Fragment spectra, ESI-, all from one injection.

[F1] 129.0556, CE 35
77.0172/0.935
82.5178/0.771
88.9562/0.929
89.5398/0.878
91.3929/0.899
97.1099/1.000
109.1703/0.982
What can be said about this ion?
Tentative composition C6H9O3-. A better scan would help confirm this. Much of the strong signal is not assigned to this ion. It comes off at 1091 s.

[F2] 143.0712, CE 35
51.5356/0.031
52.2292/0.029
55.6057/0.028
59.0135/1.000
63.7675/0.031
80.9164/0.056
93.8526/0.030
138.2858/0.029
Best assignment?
Likely formula C7H12O3 ([M-H]-, ion C7H11O3-). The spectrum may be mixed. It comes off at 1091 s.
Peaks:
- 59.0135 = C2H3O2-

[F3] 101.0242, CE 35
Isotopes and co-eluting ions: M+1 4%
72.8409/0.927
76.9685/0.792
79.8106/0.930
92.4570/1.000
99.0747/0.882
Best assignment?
Tentative composition C4H5O3-. A better scan would help confirm this. Much of the strong signal is not assigned to this ion. It comes off at 1092 s.

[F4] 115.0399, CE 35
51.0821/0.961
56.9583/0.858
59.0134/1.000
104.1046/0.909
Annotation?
Tentative composition C5H7O3-. Much of the strong signal is not assigned to this ion. The spectrum may be mixed. It comes off at 1092 s.

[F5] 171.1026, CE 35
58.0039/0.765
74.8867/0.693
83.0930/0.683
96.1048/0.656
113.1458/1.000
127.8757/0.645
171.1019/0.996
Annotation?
Tentative composition C9H15O3-. A better scan would help confirm this. Much of the strong signal is not assigned to this ion. It comes off at 1093 s.

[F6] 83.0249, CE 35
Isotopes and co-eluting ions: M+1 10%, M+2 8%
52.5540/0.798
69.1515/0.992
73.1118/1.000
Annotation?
Tentative composition C3H3N2O-. A better scan would help confirm this. Much of the strong signal is not assigned to this ion. It comes off at 1093 s.

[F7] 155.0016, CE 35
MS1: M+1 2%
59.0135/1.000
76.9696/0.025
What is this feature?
Tentative composition C3H7O5S-. The call may need more than this one scan. It comes off at 1093 s.
Peaks:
- 59.0135 = C2H3O2-
Possible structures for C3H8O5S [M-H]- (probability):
- LLQ, O=S(=O)(O)CC(O)CO, p=0.45
- 2,2-dihydroxypropane-1-sulfonic acid, CC(O)(O)CS(=O)(=O)O, p=0.03
- none of these, p=0.52

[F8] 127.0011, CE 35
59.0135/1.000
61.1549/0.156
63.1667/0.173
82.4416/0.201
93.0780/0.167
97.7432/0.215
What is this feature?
Likely formula C3H6O4 ([M+Na-2H]-, ion C3H4NaO4-). This ion alone may not settle the call. It comes off at 1094 s.
Peaks:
- 59.0135 = C2H3O2-

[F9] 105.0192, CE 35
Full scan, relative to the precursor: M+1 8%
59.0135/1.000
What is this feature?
The ion is C3H5O4-. A better scan would help confirm this. It comes off at 1094 s.
Peaks:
- 59.0135 = C2H3O2-

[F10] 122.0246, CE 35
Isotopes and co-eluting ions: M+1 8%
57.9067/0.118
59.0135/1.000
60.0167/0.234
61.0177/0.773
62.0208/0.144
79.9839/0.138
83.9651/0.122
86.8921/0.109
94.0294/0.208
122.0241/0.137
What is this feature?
Likely formula C6H5NO2 ([M-H]-, ion C6H4NO2-). It comes off at 1096 s.

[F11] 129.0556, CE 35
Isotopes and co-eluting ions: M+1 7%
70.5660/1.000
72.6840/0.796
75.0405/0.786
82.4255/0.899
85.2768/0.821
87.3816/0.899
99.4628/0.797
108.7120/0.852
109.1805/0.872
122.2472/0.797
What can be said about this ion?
Tentative composition C6H9O3-. A better scan would help confirm this. Much of the strong signal is not assigned to this ion. It comes off at 1096 s.

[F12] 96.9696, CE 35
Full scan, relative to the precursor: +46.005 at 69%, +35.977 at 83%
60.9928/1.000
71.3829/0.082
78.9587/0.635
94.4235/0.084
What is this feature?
Likely formula CH3ClO3 ([M-H]-, ion CH2ClO3-). A better scan would help confirm this. It comes off at 1097 s.
Peaks:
- 60.9928 = CHO3-
- 78.9587 = CClO2-
Possible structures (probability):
- chloromethanetriol, OC(O)(O)Cl as [M-H]-, p=0.28
- Carbonic acid, O=C(O)O as [M+Cl]-, p=0.09
- none of these, p=0.63

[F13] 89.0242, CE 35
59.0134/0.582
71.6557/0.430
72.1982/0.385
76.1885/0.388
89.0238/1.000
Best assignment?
Tentative composition C3H5O3-. A better scan would help confirm this. It comes off at 1097 s.

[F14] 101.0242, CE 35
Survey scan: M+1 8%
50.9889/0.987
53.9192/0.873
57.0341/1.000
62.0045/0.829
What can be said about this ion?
The ion is C4H5O3-. A better scan would help confirm this. Much of the strong signal is not assigned to this ion. It comes off at 1098 s.

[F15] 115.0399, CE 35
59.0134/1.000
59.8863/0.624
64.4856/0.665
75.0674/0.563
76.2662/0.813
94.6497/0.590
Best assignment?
Tentative composition C5H7O3-. Much of the strong signal is not assigned to this ion. The spectrum may be mixed. It comes off at 1098 s.

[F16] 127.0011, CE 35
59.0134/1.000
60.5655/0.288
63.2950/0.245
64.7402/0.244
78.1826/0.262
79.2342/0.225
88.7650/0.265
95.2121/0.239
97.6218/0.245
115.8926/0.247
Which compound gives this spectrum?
The ion is C3H4NaO4-. This ion alone may not settle the call. Much of the strong signal is not assigned to this ion. It comes off at 1099 s.

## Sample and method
Organism: Vibrio cholerae
MS platform: Thermo Fusion Orbitrap
Sample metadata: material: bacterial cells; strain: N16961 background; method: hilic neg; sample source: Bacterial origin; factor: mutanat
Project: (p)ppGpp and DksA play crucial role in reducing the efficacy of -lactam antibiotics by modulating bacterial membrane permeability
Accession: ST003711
